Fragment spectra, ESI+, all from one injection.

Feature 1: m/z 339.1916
picco 87.045: 3 "C4H7O2+" / picco 89.061: 10 / picco 103.040: 5 "C4H7O3+" / picco 103.077: 5 "C5H11O2+" / picco 114.092: 35 "C6H12NO+"
picco 123.092: 15 "C7H11N2+" / picco 133.087: 3 / picco 139.077: 13 "C8H11O2+" / picco 148.101: 6 / picco 149.071: 22 "C8H9N2O+"
picco 149.107: 17 "C9H13N2+" / picco 155.072: 9 / picco 158.120: 6 "C8H16NO2+" / picco 167.120: 8 "C9H15N2O+" / picco 173.083: 8
picco 175.089: 9 "C10H11N2O+" / picco 183.104: 17 / picco 185.131: 3 "C9H17N2O2+" / picco 193.100: 7 / picco 193.133: 13 "C11H17N2O+"
picco 203.140: 3 "C9H19N2O3+" / picco 205.136: 5 "C12H17N2O+" / picco 211.146: 3 / picco 215.118: 33 / picco 217.110: 8
picco 231.152: 6 "C14H19N2O+" / picco 233.132: 20 / picco 254.138: 20 "C13H20NO4+ (C4H7NO lost)" / picco 259.148: 9 / picco 275.178: 5 "C16H23N2O2+ (CH2O2 + H2O lost)"
picco 277.159: 8 / picco 295.206: 3 / picco 303.170: 21 "C17H23N2O3+ (2 H2O lost)" / picco 321.181: 37 "C17H25N2O4+ (H2O lost)" / picco 322.190: 9
picco 339.191: 100 "C17H27N2O5+ precursor"
Interpretation: Likely formula C17H26N2O5 ([M+H]+, ion C17H27N2O5+). This scan alone may not settle the call. Confidence 0.74. Retention 108 s.

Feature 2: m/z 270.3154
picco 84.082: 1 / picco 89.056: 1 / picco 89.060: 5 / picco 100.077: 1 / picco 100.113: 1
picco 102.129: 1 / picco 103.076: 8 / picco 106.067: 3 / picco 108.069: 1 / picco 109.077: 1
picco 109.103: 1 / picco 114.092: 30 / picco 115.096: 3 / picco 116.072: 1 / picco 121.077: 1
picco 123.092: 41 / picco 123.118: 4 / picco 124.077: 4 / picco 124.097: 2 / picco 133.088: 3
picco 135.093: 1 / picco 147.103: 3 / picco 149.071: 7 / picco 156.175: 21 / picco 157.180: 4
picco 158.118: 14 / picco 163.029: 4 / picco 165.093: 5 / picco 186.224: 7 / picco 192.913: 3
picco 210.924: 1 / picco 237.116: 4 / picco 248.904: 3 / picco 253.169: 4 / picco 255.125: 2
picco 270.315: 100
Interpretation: Ion formula probably C18H40N+. Retention 111 s.

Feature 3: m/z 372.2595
picco 87.045: 3 / picco 89.060: 100 "C4H9O2+" / picco 90.064: 5 / picco 103.041: 7 "C4H7O3+" / picco 103.076: 2
picco 114.091: 17 / picco 123.092: 14 / picco 133.086: 86 "C6H13O3+" / picco 134.091: 7 / picco 135.093: 3
picco 140.068: 87 / picco 146.838: 2 / picco 149.073: 8 / picco 158.108: 2 / picco 158.119: 10 "C8H16NO2+"
picco 173.082: 2 / picco 177.112: 32 "C8H17O4+" / picco 178.117: 2 / picco 211.931: 2 / picco 221.141: 3
picco 239.150: 4 "C10H23O6+" / picco 283.180: 7 / picco 284.152: 2 / picco 292.084: 2 / picco 295.157: 2
picco 327.201: 76 "C14H31O8+ (C2H7N lost)" / picco 328.205: 12 / picco 372.261: 12 "C16H38NO8+ precursor"
Interpretation: Likely formula C16H34O8 ([M+NH4]+, ion C16H38NO8+). Likely class: Organooxygen compounds. This scan alone may not settle the call. Confidence 0.87. Retention 113 s.
Candidates for C16H34O8 [M+NH4]+, with the chance of each: CCOCCOCCOCCOCCOCCOCCOCCO, p=16%; something else, p=84%

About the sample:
Sample origin: Homo sapiens
Instrument: Q Exactive
Preparation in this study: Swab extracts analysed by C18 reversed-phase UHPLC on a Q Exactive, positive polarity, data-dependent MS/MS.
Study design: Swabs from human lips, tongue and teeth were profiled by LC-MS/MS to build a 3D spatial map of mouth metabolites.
Material: mouth swab
Method: C18 RP-UHPLC, Q Exactive, positive mode
Title: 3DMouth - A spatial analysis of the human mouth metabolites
